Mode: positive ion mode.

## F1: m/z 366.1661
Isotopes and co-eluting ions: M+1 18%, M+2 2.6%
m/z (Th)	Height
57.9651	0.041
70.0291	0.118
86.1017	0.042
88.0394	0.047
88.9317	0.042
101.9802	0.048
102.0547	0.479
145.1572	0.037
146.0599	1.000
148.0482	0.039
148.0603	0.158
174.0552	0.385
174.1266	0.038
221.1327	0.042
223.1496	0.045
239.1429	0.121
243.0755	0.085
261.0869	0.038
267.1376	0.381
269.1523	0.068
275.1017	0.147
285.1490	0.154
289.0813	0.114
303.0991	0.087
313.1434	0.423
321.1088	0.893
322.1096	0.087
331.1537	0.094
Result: Neutral losses: C2H7N to 321.1088, C3H9NO2 to 275.1017. Small ions: 102.0547 C4H8NO2+, 70.0291 C3H4NO+. Candidate ion formulas, none certain: C17H24N3O6+ (score 0.76, explains 77%). If right, neutral C17H23N3O6, [M+H]+. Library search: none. Retention time: 6.6 min. Energy setting: 30.

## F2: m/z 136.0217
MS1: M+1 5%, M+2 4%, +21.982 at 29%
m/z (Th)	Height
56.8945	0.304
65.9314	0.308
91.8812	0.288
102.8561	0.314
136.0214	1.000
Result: Likely inorganic or metal-containing ion. Confidence 0.65. Retention time: 6.7 min. Energy setting: 30.

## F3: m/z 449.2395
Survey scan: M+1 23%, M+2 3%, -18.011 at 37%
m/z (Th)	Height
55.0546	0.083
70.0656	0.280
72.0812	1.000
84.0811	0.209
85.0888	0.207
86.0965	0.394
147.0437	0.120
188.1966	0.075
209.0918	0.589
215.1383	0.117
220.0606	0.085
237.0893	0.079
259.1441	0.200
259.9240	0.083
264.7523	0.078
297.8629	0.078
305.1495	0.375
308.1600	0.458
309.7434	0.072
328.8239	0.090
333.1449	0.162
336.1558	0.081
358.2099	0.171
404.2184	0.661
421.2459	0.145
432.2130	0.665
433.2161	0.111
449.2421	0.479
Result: Neutral losses: NH3 to 432.2130, CO to 421.2459, CH3NO to 404.2184. Ion C22H33N4O6+, likely [M+H]+ of C22H32N4O6; structure open. Likely class: Carboxylic acids and derivatives. Confidence 0.83. Retention time: 6.8 min. Energy setting: 30.

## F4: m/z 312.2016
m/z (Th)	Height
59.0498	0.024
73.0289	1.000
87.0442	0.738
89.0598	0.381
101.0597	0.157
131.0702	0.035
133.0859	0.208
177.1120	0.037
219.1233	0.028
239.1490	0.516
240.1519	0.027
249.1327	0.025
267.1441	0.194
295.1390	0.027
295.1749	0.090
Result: Ion C13H30NO7+, likely [M+NH4]+ of C13H26O7; structure open. This scan alone may not settle the call. Confidence 0.91. The spectrum may be mixed. Retention time: 6.9 min. Energy setting: 30.
Chance of each structure for C13H26O7 [M+NH4]+: OCCOCCOCCOCCOCCOCC1CO1 (11%); O=CCCOCCOCCOCCOCCOCCO (in silico) (10%); CCOC(=O)CCOCCOCCOCCOCCO (8%); none of these (71%)

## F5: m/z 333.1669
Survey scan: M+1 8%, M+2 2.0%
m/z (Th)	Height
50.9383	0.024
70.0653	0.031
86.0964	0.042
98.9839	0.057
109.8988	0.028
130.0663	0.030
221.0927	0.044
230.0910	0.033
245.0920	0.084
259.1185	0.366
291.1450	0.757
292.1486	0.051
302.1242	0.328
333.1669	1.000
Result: Neutral losses: CH5N to 302.1242. Small ions: 86.0964 C5H12N+. Formula: undetermined. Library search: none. Retention time: 6.9 min. Energy setting: 30.

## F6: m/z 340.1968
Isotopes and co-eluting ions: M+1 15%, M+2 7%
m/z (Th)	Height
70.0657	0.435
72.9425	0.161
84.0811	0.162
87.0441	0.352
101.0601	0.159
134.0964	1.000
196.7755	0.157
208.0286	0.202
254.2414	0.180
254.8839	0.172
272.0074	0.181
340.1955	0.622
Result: Small ions: 134.0964 C9H12N+, 101.0601 C5H9O2+, 87.0441 C4H7O2+, 84.0811 C5H10N+, 70.0657 C4H8N+. Possible markers: 84.0811 (lysine or pipecolate immonium), 70.0657 (proline immonium). Candidate ion formulas, none certain: C14H30NO8+ (score 0.69, explains 55%). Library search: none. Retention time: 6.9 min. Energy setting: 30.

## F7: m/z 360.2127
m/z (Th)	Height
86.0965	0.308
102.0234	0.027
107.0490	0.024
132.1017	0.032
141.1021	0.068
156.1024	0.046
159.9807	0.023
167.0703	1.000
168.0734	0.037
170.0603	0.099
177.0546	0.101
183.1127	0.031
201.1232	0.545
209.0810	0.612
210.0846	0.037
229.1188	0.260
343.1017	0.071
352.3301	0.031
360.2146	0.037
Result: [M+H]+ of C16H29N3O6; a weak lead is Asp-Leu-Ile, CCC(C)C(NC(=O)C(CC(C)C)NC(=O)C(N)CC(=O)O)C(=O)O or something close to it. This scan alone may not settle the call. Confidence 0.51. The spectrum may be mixed. Retention time: 7.0 min. Energy setting: 30.
Chance of each structure for C16H29N3O6 [M+H]+: Asp-Ile-Ile, CCC(C)C(NC(=O)C(NC(=O)C(N)CC(=O)O)C(C)CC)C(=O)O (10%); Asp-Leu-Ile, CCC(C)C(NC(=O)C(CC(C)C)NC(=O)C(N)CC(=O)O)C(=O)O (7%); Asp-Leu-Leu, CC(C)CC(NC(=O)C(CC(C)C)NC(=O)C(N)CC(=O)O)C(=O)O (7%); Asp-Ile-Leu, CCC(C)C(NC(=O)C(N)CC(=O)O)C(=O)NC(CC(C)C)C(=O)O (7%); none of these (69%)

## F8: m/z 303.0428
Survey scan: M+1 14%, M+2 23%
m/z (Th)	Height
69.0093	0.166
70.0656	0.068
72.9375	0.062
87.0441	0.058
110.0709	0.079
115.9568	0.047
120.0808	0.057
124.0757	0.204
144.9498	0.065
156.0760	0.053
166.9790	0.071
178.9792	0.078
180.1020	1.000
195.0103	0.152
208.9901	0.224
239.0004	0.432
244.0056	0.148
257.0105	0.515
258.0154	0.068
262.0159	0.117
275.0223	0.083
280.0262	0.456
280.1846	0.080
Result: Small ions: 87.0441 C4H7O2+, 70.0656 C4H8N+. Formula: undetermined. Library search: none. Retention time: 7.1 min. Energy setting: 30.

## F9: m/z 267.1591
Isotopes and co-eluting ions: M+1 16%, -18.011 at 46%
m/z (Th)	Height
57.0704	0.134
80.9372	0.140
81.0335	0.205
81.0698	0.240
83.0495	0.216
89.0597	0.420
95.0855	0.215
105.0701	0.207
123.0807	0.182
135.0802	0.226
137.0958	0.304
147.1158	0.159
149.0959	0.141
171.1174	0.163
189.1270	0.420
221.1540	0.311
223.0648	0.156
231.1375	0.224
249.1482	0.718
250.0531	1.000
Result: Neutral losses: H2O to 249.1482, 2 H2O to 231.1375, CH2O2 to 221.1540. Ion C15H23O4+, likely [M+H]+ of C15H22O4; structure open. Confidence 0.94. Retention time: 7.2 min. Energy setting: 30.

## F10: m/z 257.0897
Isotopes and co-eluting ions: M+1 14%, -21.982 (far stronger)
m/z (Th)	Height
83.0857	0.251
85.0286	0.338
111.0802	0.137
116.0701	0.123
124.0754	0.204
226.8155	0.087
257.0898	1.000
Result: Tentatively 4-(2-hydroxyethyl)-6,7-dimethyl-1H-quinoxaline-2,3-dione, Cc1cc2[nH]c(=O)c(=O)n(CCO)c2cc1C (C12H14N2O3, [M+Na]+). This ion alone may not settle the call. Confidence 0.51. Retention time: 7.2 min. Energy setting: 30.

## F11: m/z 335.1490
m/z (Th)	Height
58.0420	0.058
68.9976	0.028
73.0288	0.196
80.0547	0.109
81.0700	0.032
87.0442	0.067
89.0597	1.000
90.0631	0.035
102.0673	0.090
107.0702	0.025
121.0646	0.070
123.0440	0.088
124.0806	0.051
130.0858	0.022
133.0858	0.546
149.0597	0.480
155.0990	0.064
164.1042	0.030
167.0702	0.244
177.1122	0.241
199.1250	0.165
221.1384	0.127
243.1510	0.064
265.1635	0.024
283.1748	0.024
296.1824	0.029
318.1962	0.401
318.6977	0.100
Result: Ion C18H23O6+, likely [M+H]+ of C18H22O6; structure open. Confidence 0.88. The spectrum may be mixed. Retention time: 7.3 min. Energy setting: 30.

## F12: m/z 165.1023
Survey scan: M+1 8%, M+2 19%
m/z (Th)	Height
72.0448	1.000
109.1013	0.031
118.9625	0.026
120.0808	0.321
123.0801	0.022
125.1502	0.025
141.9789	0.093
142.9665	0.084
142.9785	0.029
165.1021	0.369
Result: Neutral losses: CH3NO to 120.0808. Ion C9H13N2O+, likely [M+H]+ of C9H12N2O; structure open. Confidence 0.86. Retention time: 7.4 min. Energy setting: 30.
Chance of each structure for C9H12N2O [M+H]+: NC(=O)C(N)Cc1ccccc1 (30%); Fenuron, CN(C)C(=O)Nc1ccccc1 (7%); none of these (63%)

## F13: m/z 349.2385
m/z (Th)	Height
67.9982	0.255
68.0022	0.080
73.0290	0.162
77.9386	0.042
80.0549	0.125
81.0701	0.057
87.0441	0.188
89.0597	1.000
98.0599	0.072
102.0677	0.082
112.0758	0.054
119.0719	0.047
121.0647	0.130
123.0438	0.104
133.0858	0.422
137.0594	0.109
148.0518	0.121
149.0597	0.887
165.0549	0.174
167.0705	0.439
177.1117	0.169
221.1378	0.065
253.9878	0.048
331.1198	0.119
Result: Small ions: 123.0438 C7H7O2+, 121.0647 C8H9O+, 89.0597 C4H9O2+, 87.0441 C4H7O2+, 73.0290 C3H5O2+. Possible markers: 89.0597 (polyethylene glycol unit). Formula: undetermined. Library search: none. The spectrum may be mixed. Retention time: 7.4 min. Energy setting: 30.

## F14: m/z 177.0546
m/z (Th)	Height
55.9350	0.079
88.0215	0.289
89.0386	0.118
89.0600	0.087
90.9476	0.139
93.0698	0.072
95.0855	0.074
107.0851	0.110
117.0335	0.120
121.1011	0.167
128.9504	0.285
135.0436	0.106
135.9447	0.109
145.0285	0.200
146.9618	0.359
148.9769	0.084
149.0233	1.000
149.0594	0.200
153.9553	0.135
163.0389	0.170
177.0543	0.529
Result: Neutral losses: C2H4 to 149.0233. Tentative composition C10H9O3+. Confidence 0.68. The spectrum may be mixed. Retention time: 7.6 min. Energy setting: 30.

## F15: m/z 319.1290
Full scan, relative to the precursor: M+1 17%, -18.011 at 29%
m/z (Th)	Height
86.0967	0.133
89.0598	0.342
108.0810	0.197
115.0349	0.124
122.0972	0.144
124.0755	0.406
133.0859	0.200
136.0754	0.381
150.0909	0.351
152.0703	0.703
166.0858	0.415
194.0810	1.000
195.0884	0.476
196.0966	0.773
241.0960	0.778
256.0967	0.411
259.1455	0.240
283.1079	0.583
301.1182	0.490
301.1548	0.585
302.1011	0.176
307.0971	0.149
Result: Neutral losses: H2O to 301.1182, 2 H2O to 283.1079. Ion C16H19N2O5+, likely [M+H]+ of C16H18N2O5; structure open. Confidence 0.89. Retention time: 7.6 min. Energy setting: 30.
Chance of each structure for C16H18N2O5 [M+H]+: C=CC1=C(C)C(=O)NC1(O)C=C1NC(=O)C(CCC(=O)O)=C1C (14%); C=CC1=C(C)C(O)(C=C2NC(=O)C(CCC(=O)O)=C2C)NC1=O (4%); C=CC1=C(C)C(=O)NC1=CC1(O)NC(=O)C(CCC(=O)O)=C1C (4%); none of these (78%)

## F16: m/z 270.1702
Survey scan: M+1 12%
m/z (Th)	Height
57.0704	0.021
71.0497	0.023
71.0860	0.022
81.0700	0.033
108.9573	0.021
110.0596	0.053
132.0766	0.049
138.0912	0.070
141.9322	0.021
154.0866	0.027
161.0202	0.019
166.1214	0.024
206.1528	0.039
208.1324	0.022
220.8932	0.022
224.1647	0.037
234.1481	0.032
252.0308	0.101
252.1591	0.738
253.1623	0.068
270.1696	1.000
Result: Neutral losses: H2O to 252.1591. Ion C14H24NO4+, likely [M+H]+ of C14H23NO4; structure open. Confidence 0.85. Retention time: 7.6 min. Energy setting: 30.
Chance of each structure for C14H23NO4 [M+H]+: O=C(O)CCCCCCCC(=O)C=CC=NCCO (28%); CCCCCCCC(=O)C1=C(O)C(CCO)NC1=O (5%); none of these (67%)

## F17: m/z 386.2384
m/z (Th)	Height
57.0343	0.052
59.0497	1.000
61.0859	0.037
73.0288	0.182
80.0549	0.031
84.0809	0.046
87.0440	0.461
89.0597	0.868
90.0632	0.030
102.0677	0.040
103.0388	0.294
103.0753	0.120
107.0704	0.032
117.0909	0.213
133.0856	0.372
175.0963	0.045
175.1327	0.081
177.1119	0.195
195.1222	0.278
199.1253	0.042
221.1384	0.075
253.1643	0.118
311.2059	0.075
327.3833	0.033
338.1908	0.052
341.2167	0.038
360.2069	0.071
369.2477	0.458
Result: Ion C16H36NO9+, likely [M+NH4]+ of C16H32O9; structure open. Confidence 0.86. The spectrum may be mixed. Retention time: 7.6 min. Energy setting: 30.

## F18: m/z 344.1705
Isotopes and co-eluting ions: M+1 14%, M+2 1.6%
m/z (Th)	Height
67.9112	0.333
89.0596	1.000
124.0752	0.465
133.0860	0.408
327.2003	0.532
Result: Tentative composition C16H26NO7+. Confidence 0.52. Retention time: 7.7 min. Energy setting: 30.

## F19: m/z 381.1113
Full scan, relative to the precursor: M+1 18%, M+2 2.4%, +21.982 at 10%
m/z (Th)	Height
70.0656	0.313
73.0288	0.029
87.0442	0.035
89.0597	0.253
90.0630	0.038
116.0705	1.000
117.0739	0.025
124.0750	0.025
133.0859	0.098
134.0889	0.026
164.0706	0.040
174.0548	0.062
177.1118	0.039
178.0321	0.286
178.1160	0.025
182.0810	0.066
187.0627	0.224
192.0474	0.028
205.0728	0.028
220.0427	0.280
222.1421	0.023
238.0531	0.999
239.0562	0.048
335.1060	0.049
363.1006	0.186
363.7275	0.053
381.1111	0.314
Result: Neutral losses: H2O to 363.1006, C8H13NO5 to 178.0321. Ion C17H21N2O6S+, likely [M+H]+ of C17H20N2O6S; structure open. Confidence 0.87. Retention time: 7.7 min. Energy setting: 30.

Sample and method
MS platform: Thermo Scientific Q Exactive Plus
